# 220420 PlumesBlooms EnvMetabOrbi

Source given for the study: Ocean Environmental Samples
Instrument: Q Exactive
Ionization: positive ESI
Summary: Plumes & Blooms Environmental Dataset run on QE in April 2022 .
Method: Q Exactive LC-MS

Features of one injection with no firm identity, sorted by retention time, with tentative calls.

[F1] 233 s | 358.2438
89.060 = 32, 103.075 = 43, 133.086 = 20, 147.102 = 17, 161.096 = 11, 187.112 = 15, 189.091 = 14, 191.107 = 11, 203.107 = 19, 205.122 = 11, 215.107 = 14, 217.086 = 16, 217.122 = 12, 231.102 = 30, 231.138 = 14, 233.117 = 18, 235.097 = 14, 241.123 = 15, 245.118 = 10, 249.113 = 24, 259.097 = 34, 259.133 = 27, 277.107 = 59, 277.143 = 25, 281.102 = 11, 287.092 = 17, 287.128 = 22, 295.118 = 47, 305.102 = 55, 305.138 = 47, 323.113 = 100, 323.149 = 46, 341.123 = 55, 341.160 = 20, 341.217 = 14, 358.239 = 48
The ion is C15H36NO8+. Some main peaks are unassigned, so the spectrum may be mixed.

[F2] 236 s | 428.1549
215.107 = 17 (C14H15O2+), 227.107 = 20 (C15H15O2+), 229.123 = 17 (C15H17O2+), 241.123 = 22 (C16H17O2+), 245.118 = 16 (C15H17O3+), 255.102 = 19 (C16H15O3+), 255.138 = 16 (C17H19O2+), 257.117 = 20 (C16H17O3+), 269.117 = 18 (C17H17O3+), 273.112 = 21 (C16H17O4+), 283.097 = 17 (C17H15O4+), 283.133 = 31 (C18H19O3+), 285.112 = 22 (C17H17O4+), 285.148 = 19 (C18H21O3+), 287.128 = 25 (C17H19O4+), 301.107 = 33 (C17H17O5+), 301.144 = 33 (C18H21O4+), 303.123 = 17 (C17H19O5+), 311.128 = 30, 315.123 = 19 (C18H19O5+), 319.118 = 23 (C17H19O6+), 329.102 = 43 (C18H17O6+ loss of CH9NO4), 329.139 = 63, 333.134 = 21 (C18H21O6+ loss of CH5NO4), 347.112 = 59 (C18H19O7+ loss of CH7NO3), 347.150 = 61, 357.096 = 19, 357.134 = 46, 365.123 = 40 (C18H21O8+ loss of CH5NO2), 365.160 = 25, 375.106 = 51, 375.144 = 100, 393.117 = 85, 393.155 = 100, 411.127 = 38, 411.167 = 42
Ion C19H26NO10+, likely [M+NH4]+ of C19H22O10; structure open.

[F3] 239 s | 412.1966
215.107 = 15 (C14H15O2+), 225.128 = 15 (C16H17O+), 227.108 = 14, 229.123 = 14 (C15H17O2+), 239.107 = 16, 241.122 = 18, 243.101 = 15, 243.138 = 14 (C16H19O2+), 257.117 = 19, 267.138 = 15 (C18H19O2+), 269.117 = 16 (C17H17O3+), 271.097 = 16, 271.133 = 16 (C17H19O3+), 285.112 = 30 (C17H17O4+), 285.148 = 21 (C18H21O3+), 287.128 = 17 (C17H19O4+), 289.107 = 13, 295.133 = 17 (C19H19O3+), 299.128 = 13 (C18H19O4+), 303.123 = 24 (C17H19O5+), 313.107 = 33 (C18H17O5+ loss of C2H13NO3), 313.144 = 38 (C19H21O4+ loss of CH9NO4), 317.139 = 13 (C18H21O5+ loss of C2H9NO3), 331.118 = 53 (C18H19O6+ loss of C2H11NO2), 331.155 = 40 (C19H23O5+ loss of CH7NO3), 341.102 = 16, 341.139 = 33 (C20H21O5+ loss of H9NO3), 349.129 = 38 (C18H21O7+ loss of C2H9NO), 349.166 = 14, 359.112 = 50, 359.150 = 57 (C20H23O6+ loss of 2 H2O + NH3), 377.123 = 100, 377.161 = 67, 394.149 = 18, 395.134 = 68, 395.173 = 35
Ion C20H30NO8+, likely [M+NH4]+ of C20H26O8; structure open.

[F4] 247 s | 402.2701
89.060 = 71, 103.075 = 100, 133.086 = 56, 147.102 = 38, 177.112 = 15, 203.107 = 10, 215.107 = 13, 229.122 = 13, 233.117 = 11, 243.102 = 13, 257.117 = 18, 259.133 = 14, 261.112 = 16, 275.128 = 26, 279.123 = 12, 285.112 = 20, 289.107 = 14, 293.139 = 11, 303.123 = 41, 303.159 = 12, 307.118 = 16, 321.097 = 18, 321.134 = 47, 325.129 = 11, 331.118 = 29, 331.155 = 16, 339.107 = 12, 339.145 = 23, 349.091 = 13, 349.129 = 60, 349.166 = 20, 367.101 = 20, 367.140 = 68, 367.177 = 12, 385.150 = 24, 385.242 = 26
Ion C17H40NO9+, likely [M+NH4]+ of C17H36O9; structure open. Some main peaks are unassigned, so the spectrum may be mixed.

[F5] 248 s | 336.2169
81.070 = 1 (C6H9+), 83.049 = 1 (C5H7O+), 86.097 = 1 (C5H12N+), 93.070 = 1 (C7H9+), 95.049 = 1 (C6H7O+), 96.081 = 1 (C6H10N+), 97.065 = 1 (C6H9O+), 99.044 = 1 (C5H7O2+), 107.086 = 1 (C8H11+), 109.065 = 1 (C7H9O+), 111.044 = 1 (C6H7O2+), 119.086 = 1 (C9H11+), 121.101 = 1 (C9H13+), 124.076 = 1 (C7H10NO+), 131.086 = 1 (C10H11+), 136.076 = 1 (C8H10NO+), 145.101 = 1 (C11H13+), 149.096 = 1 (C10H13O+), 161.096 = 1 (C11H13O+), 191.107 = 1 (C12H15O2+), 258.115 = 1, 272.131 = 2, 276.124 = 1, 290.140 = 2, 290.212 = 1 (C18H28NO2+ loss of CH2O2), 300.127 = 2, 300.165 = 1, 301.103 = 1, 301.148 = 1, 318.097 = 2, 318.135 = 6, 318.171 = 3, 318.207 = 6 (C19H28NO3+ loss of H2O), 319.122 = 2, 319.159 = 2, 336.217 = 100 (C19H30NO4+ (precursor))
Tentative composition C19H30NO4+.

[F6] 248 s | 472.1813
109.065 = 24 (C7H9O+), 227.107 = 23 (C15H15O2+), 241.122 = 25 (C16H17O2+), 257.117 = 23 (C16H17O3+), 271.132 = 22 (C17H19O3+), 283.133 = 30 (C18H19O3+), 285.117 = 23, 287.128 = 22 (C17H19O4+), 299.128 = 37 (C18H19O4+), 303.123 = 22 (C17H19O5+), 313.107 = 23 (C18H17O5+), 313.144 = 34 (C19H21O4+), 327.123 = 42 (C19H19O5+), 327.159 = 28 (C20H23O4+), 329.139 = 30 (C19H21O5+), 331.118 = 34 (C18H19O6+), 345.133 = 57 (C19H21O6+), 355.117 = 38 (C20H19O6+), 355.155 = 35, 359.116 = 22, 359.149 = 25 (C20H23O6+), 363.144 = 26 (C19H23O7+), 373.127 = 75, 373.166 = 60, 377.121 = 29, 383.150 = 29, 391.138 = 88 (C20H23O8+ loss of CH7NO3), 391.178 = 31, 401.114 = 45, 401.166 = 52, 409.149 = 49 (C20H25O9+ loss of CH5NO2), 419.132 = 95, 419.173 = 71, 437.137 = 100, 437.188 = 45, 455.151 = 44
Ion C21H30NO11+, likely [M+NH4]+ of C21H26O11; structure open.

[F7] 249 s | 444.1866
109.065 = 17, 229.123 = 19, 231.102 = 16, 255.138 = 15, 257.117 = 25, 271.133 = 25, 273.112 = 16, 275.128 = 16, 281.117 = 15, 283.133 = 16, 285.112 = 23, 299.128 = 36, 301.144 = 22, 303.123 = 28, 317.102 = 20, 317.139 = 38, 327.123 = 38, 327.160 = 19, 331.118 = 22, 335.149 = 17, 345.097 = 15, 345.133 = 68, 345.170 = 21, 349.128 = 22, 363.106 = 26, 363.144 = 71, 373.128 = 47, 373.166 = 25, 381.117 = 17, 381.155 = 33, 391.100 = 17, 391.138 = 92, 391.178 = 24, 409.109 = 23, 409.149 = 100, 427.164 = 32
Precursor loses H2O + NH3 to 409.149. Formula candidates: C20H30NO10+, score 0.89. If right, neutral C20H26O10, [M+NH4]+. If C20H30NO10+: fragment formulas: 409.149 C20H25O9+, 391.138 C20H23O8+, 381.155 C19H25O8+, 373.128 C20H21O7+, 363.144 C19H23O7+, 349.128 C18H21O7+, 345.133 C19H21O6+, 345.097 C18H17O7+, 335.149 C18H23O6+, 331.118 C18H19O6+, 327.123 C19H19O5+, 317.139 C18H21O5+, 317.102 C17H17O6+, 303.123 C17H19O5+, 301.144 C18H21O4+, 299.128 C18H19O4+, 285.112 C17H17O4+, 283.133 C18H19O3+, 281.117 C18H17O3+, 275.128 C16H19O4+, 271.133 C17H19O3+, 255.138 C17H19O2+, 231.102 C14H15O3+, 229.123 C15H17O2+, 109.065 C7H9O+.

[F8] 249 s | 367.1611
157.102 = 5 (C12H13+), 159.117 = 4, 161.096 = 4 (C11H13O+), 162.103 = 7 (C9H12N3+), 171.117 = 5 (C13H15+), 173.096 = 4 (C12H13O+), 187.112 = 4 (C13H15O+), 188.082 = 22 (C10H10N3O+), 201.091 = 4 (C13H13O2+), 213.128 = 4, 215.107 = 6 (C14H15O2+), 229.122 = 5, 243.101 = 6, 243.139 = 5, 257.117 = 7, 261.113 = 4, 275.129 = 5, 278.151 = 8 (C14H20N3O3+ loss of C2H3NO3), 285.112 = 7, 285.148 = 6, 289.108 = 4, 303.123 = 10, 303.160 = 5, 304.124 = 4, 313.144 = 4, 321.135 = 6, 322.140 = 100 (C15H20N3O5+ loss of CH3NO), 331.119 = 7, 331.155 = 7, 332.117 = 4, 332.154 = 5, 349.133 = 11, 349.171 = 7, 350.127 = 6, 350.164 = 9, 367.162 = 67 (C16H23N4O6+ (precursor))
Tentative composition C16H23N4O6+. A better scan would help confirm this.

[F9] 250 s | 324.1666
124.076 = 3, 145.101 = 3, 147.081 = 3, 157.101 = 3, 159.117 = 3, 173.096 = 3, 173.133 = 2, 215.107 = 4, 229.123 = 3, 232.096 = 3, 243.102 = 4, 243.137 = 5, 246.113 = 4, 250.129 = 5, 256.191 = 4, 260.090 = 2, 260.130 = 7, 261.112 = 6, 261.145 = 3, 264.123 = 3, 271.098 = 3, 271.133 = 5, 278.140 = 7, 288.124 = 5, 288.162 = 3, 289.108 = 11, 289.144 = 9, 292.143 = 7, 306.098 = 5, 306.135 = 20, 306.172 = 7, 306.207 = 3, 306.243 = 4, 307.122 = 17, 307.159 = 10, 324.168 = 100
By mass alone: 173.133 C13H17+, 159.117 C12H15+, 157.101 C12H13+, 145.101 C11H13+, 124.076 C7H10NO+.

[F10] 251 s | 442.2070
215.107 = 17 (C14H15O2+), 227.107 = 17 (C15H15O2+), 229.122 = 17 (C15H17O2+), 241.123 = 19 (C16H17O2+), 253.123 = 18, 255.102 = 16, 255.138 = 16, 269.117 = 22, 271.133 = 18, 273.113 = 18, 283.133 = 18 (C18H19O3+), 287.128 = 21, 297.112 = 23 (C18H17O4+), 297.149 = 22 (C19H21O3+), 299.128 = 18 (C18H19O4+), 301.107 = 18, 301.144 = 21 (C18H21O4+), 315.123 = 40 (C18H19O5+), 315.159 = 22 (C19H23O4+), 317.138 = 15 (C18H21O5+), 325.107 = 19 (C19H17O5+), 325.144 = 27 (C20H21O4+), 333.133 = 23 (C18H21O6+), 343.118 = 46 (C19H19O6+ loss of C2H13NO3), 343.155 = 47 (C20H23O5+ loss of CH9NO4), 347.113 = 18 (C18H19O7+ loss of C3H13NO2), 361.128 = 70 (C19H21O7+ loss of C2H11NO2), 361.166 = 32 (C20H25O6+ loss of CH7NO3), 371.111 = 29, 371.150 = 38 (C21H23O6+ loss of H9NO3), 379.139 = 43 (C19H23O8+ loss of C2H9NO), 389.122 = 71, 389.161 = 63 (C21H25O7+ loss of 2 H2O + NH3), 407.133 = 100, 407.173 = 51, 425.139 = 52
Ion C21H32NO9+, likely [M+NH4]+ of C21H28O9; structure open.

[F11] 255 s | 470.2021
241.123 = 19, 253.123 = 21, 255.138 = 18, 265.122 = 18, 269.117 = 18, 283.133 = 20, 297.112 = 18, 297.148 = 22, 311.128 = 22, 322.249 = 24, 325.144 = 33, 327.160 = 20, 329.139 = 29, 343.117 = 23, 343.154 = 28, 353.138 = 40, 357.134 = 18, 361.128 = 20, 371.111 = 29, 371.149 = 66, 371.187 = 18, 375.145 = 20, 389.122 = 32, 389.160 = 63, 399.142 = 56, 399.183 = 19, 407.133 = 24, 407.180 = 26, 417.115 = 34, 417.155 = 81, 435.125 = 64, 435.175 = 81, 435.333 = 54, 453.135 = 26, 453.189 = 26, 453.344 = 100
The ion is C22H32NO10+.

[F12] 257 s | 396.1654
199.112 = 14 (C14H15O+), 211.112 = 12 (C15H15O+), 215.107 = 12 (C14H15O2+), 225.128 = 12 (C16H17O+), 227.107 = 14 (C15H15O2+), 229.123 = 12 (C15H17O2+), 241.123 = 16 (C16H17O2+), 243.138 = 13 (C16H19O2+), 253.123 = 15 (C17H17O2+), 255.102 = 12 (C16H15O3+), 255.139 = 15 (C17H19O2+), 269.118 = 25 (C17H17O3+), 269.154 = 14 (C18H21O2+), 271.133 = 17 (C17H19O3+), 273.112 = 14 (C16H17O4+), 287.128 = 24 (C17H19O4+), 297.112 = 29 (C18H17O4+ loss of CH9NO4), 297.149 = 28, 301.107 = 14 (C17H17O5+ loss of C2H9NO3), 315.123 = 51 (C18H19O5+ loss of CH7NO3), 315.160 = 32, 319.119 = 13 (C17H19O6+ loss of C2H7NO2), 325.107 = 13 (C19H17O5+ loss of H9NO3), 325.144 = 15, 332.152 = 11, 333.134 = 43 (C18H21O6+ loss of CH5NO2), 343.118 = 48 (C19H19O6+ loss of 2 H2O + NH3), 343.155 = 47, 360.146 = 15, 361.129 = 100 (C19H21O7+ loss of H2O + NH3), 361.166 = 52, 378.153 = 26, 378.193 = 12, 379.139 = 91 (C19H23O8+ loss of NH3), 379.178 = 37, 396.165 = 25 (C19H26NO8+ (precursor))
Ion C19H26NO8+, likely [M+NH4]+ of C19H22O8; structure open.

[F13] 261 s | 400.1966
215.107 = 17 (C14H15O2+), 217.122 = 15 (C14H17O2+), 227.107 = 16, 229.123 = 19, 231.102 = 18, 241.123 = 18 (C16H17O2+), 245.117 = 19, 255.102 = 17 (C16H15O3+), 255.138 = 19 (C17H19O2+), 257.117 = 20 (C16H17O3+), 259.096 = 16, 259.133 = 20 (C16H19O3+), 273.112 = 30 (C16H17O4+), 273.148 = 24 (C17H21O3+), 275.128 = 18 (C16H19O4+), 277.107 = 15, 283.133 = 24 (C18H19O3+), 287.128 = 16 (C17H19O4+), 291.123 = 25 (C16H19O5+), 301.107 = 37 (C17H17O5+ loss of C2H13NO3), 301.144 = 51 (C18H21O4+ loss of CH9NO4), 305.102 = 16 (C16H17O6+ loss of C3H13NO2), 305.138 = 20 (C17H21O5+ loss of C2H9NO3), 319.118 = 63 (C17H19O6+ loss of C2H11NO2), 319.154 = 47 (C18H23O5+ loss of CH7NO3), 323.112 = 15 (C16H19O7+ loss of C3H11NO), 329.102 = 19, 329.139 = 42 (C19H21O5+ loss of H9NO3), 337.128 = 51 (C17H21O7+ loss of C2H9NO), 337.165 = 17 (C18H25O6+ loss of CH5NO2), 347.112 = 57, 347.150 = 79 (C19H23O6+ loss of 2 H2O + NH3), 365.122 = 100, 365.160 = 89 (C19H25O7+ loss of H2O + NH3), 383.133 = 52, 383.172 = 32
Ion C19H30NO8+, likely [M+NH4]+ of C19H26O8; structure open.

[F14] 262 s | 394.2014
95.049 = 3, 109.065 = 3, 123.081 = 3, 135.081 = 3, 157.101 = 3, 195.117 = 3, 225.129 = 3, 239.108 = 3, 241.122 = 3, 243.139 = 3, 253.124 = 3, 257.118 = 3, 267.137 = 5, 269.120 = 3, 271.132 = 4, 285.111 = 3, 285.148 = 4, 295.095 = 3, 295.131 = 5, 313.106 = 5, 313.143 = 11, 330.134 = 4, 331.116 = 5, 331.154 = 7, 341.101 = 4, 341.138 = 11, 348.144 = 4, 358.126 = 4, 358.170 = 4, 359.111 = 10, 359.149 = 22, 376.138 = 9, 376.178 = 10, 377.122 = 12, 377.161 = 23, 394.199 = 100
Tentative composition C24H28NO4+.

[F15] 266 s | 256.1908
79.053 = 1, 81.069 = 2, 91.053 = 2, 93.069 = 2, 94.064 = 1, 95.084 = 3, 105.069 = 2, 107.084 = 2, 109.063 = 2, 109.100 = 1, 119.086 = 2 (C9H11+), 121.101 = 2 (C9H13+), 124.076 = 4 (C7H10NO+), 126.092 = 1, 131.086 = 1, 133.101 = 3 (C10H13+), 135.080 = 1, 143.085 = 1, 154.123 = 5 (C9H16NO+), 161.096 = 2 (C11H13O+ loss of C3H13NO2), 175.076 = 1, 175.112 = 3 (C12H15O+ loss of C2H11NO2), 179.107 = 3 (C11H15O2+ loss of C3H11NO), 193.086 = 2, 193.123 = 4 (C12H17O2+ loss of C2H9NO), 203.107 = 3, 210.111 = 2, 220.170 = 7 (C14H22NO+ loss of 2 H2O), 221.083 = 2, 221.117 = 11, 238.106 = 4, 238.145 = 2, 238.180 = 41 (C14H24NO2+ loss of H2O), 239.093 = 2, 239.127 = 12, 256.191 = 100 (C14H26NO3+ (precursor))
Tentative composition C14H26NO3+.

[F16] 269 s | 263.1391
79.054 = 1 (C6H7+), 81.070 = 1 (C6H9+), 96.081 = 2 (C6H10N+), 108.081 = 1 (C7H10N+), 109.065 = 1 (C7H9O+), 110.060 = 4 (C6H8NO+), 110.097 = 1 (C7H12N+), 112.076 = 1 (C6H10NO+), 124.076 = 3 (C7H10NO+), 125.084 = 1, 126.092 = 1 (C7H12NO+), 138.055 = 1 (C7H8NO2+), 152.071 = 13 (C8H10NO2+), 154.086 = 1 (C8H12NO2+), 157.101 = 1 (C12H13+), 171.117 = 1 (C13H15+ loss of CH4N2O3), 174.128 = 1 (C12H16N+ loss of C2H3NO3), 175.112 = 1 (C12H15O+ loss of C2H4N2O2), 176.107 = 1 (C11H14NO+ loss of C3H5NO2), 191.154 = 1 (C12H19N2+ loss of C2O3), 199.112 = 1, 202.123 = 1 (C13H16NO+ loss of CH3NO2), 203.107 = 1 (C13H15O2+ loss of CH4N2O), 204.102 = 1 (C12H14NO2+ loss of C2H5NO), 217.084 = 1, 217.119 = 1, 218.118 = 1 (C13H16NO2+ loss of CH3NO), 219.150 = 3 (C13H19N2O+ loss of CO2), 231.149 = 1, 234.022 = 1, 235.030 = 1, 245.092 = 1, 245.128 = 3 (C14H17N2O2+ loss of H2O), 246.113 = 1 (C14H16NO3+ loss of NH3), 248.025 = 1, 263.139 = 100 (C14H19N2O3+ (precursor))
Tentative composition C14H19N2O3+. The call may need more than this one scan.
